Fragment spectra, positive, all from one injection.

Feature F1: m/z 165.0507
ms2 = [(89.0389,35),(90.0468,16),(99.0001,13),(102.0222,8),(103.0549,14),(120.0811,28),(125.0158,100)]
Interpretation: No formula scored well. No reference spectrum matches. RT 920 s. Collision energy 53.

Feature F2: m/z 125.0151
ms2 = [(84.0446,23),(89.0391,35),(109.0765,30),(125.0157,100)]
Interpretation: Tentative composition C7H6Cl+. This scan alone may not settle the call. RT 920 s. Collision energy 53.

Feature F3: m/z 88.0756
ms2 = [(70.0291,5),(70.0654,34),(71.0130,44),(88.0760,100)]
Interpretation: C4H10NO+; most likely C4H9NO as [M+H]+. No structure assigned. RT 922 s. Collision energy 53.

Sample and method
Source: Rattus norvegicus
Acquired on: Thermo Q Exactive Orbitrap
Preparation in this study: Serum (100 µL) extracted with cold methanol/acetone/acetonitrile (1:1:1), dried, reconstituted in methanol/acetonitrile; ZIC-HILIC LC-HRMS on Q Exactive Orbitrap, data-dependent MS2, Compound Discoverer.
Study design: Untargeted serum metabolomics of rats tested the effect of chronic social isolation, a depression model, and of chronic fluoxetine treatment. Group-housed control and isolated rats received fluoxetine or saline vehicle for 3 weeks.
Material: serum
Dose: 15 mg/kg/day
Treatment: fluoxetine
Health: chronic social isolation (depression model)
Time: 3 weeks treatment
Title: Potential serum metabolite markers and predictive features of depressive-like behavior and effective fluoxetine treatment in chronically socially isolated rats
